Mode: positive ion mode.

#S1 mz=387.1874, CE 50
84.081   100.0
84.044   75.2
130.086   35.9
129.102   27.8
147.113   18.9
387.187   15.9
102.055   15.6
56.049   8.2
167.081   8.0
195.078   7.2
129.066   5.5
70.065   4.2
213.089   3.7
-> Likely formula C16H28N4O8 ([M+H-H2O]+, ion C16H27N4O7+). Retention time: 11.3 min.
Annotated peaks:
- 56.049 = C3H6N+
- 70.065 = C4H8N+
- 84.044 = C4H6NO+
- 84.081 = C5H10N+
- 102.055 = C4H8NO2+
- 129.066 = C5H9N2O2+
- 129.102 = C6H13N2O+
- 130.086 = C6H12NO2+
- 147.113 = C6H15N2O2+
- 167.081 = C8H11N2O2+
- 387.187 = C16H27N4O7+ precursor
Possible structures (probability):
- NCCCCC(NC(=O)C1CCC(=O)N1)C(=O)NC(CCC(=O)O)C(=O)O as [M+H]+ (in silico) 0.07
- PyroGlu-Glu-Lys, NCCCCC(NC(=O)C(CCC(=O)O)NC(=O)C1CCC(=O)N1)C(=O)O as [M+H]+ 0.04
- Glu-Lys-Glu, NCCCCC(NC(=O)C(N)CCC(=O)O)C(=O)NC(CCC(=O)O)C(=O)O as [M+H-H2O]+ 0.03
- not listed 0.86

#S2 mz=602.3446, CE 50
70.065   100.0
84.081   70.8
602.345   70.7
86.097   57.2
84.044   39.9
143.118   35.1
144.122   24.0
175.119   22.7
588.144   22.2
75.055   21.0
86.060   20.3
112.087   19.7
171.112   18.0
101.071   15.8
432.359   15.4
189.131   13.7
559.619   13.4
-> Likely formula C24H44N10O8 ([M+H]+, ion C24H45N10O8+). What was isolated is the M+1 isotope of that ion. Retention time: 11.4 min.

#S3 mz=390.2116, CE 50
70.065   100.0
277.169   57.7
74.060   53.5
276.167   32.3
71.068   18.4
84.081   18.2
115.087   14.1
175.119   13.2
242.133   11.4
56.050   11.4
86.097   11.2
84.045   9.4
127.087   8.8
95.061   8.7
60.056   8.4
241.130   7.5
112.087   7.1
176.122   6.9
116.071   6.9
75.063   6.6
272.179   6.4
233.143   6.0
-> By mass alone: 127.087 C6H11N2O+, 116.071 C5H10NO2+, 115.087 C5H11N2O+, 112.087 C5H10N3+, 95.061 C5H7N2+, 86.097 C5H12N+, 84.081 C5H10N+, 84.045 C4H6NO+, 74.060 C3H8NO+, 70.065 C4H8N+, 56.050 C3H6N+. Often a marker: 84.081 (lysine or pipecolate immonium), 70.065 (proline immonium); isomers are possible. The spectrum may be mixed. Retention time: 11.3 min.

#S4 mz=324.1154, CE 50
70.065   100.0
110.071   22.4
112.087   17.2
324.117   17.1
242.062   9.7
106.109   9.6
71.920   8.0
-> By mass alone: 112.087 C5H10N3+, 110.071 C5H8N3+, 70.065 C4H8N+. Often a marker: 110.071 (histidine immonium), 70.065 (proline immonium); isomers are possible. Retention time: 11.4 min.

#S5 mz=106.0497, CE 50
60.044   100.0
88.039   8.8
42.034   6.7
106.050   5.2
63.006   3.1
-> [M+H]+ of C3H7NO3, probably SERINE, NC(CO)C(=O)O. Retention time: 11.4 min.
Annotated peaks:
- 42.034 = C2H4N+ (CH2O2 + H2O lost)
- 60.044 = C2H6NO+ (CH2O2 lost)
- 88.039 = C3H6NO2+ (H2O lost)
- 106.050 = C3H8NO3+ precursor
Possible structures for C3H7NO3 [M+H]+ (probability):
- SERINE, NC(CO)C(=O)O 0.72
- not listed 0.28

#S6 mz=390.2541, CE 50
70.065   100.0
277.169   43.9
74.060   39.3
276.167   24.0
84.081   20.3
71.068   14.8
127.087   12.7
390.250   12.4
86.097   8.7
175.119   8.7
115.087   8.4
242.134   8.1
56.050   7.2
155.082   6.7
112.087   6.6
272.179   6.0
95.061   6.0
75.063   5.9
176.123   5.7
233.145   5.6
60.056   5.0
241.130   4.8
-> Likely formula C16H32N6O5 ([M+H]+, ion C16H33N6O5+). Likely class: Polypeptides. What was isolated is the M+1 isotope of that ion. Retention time: 11.3 min.

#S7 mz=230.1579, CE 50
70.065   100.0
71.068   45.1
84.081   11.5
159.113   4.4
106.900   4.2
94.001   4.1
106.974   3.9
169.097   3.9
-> Likely formula C11H20N2O3 ([M+H]+, ion C11H21N2O3+). What was isolated is the M+1 isotope of that ion. Retention time: 11.4 min.

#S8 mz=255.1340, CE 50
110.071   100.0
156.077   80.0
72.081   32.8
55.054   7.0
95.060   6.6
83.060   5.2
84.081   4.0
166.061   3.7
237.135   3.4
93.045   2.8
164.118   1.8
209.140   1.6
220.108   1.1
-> By mass alone: 110.071 C5H8N3+, 95.060 C5H7N2+, 83.060 C4H7N2+, 72.081 C4H10N+, 55.054 C4H7+. Often a marker: 110.071 (histidine immonium); isomers are possible. The spectrum may be mixed. Retention time: 11.4 min.

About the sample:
Mass spectrometer: Thermo Orbitrap Exploris 240
Run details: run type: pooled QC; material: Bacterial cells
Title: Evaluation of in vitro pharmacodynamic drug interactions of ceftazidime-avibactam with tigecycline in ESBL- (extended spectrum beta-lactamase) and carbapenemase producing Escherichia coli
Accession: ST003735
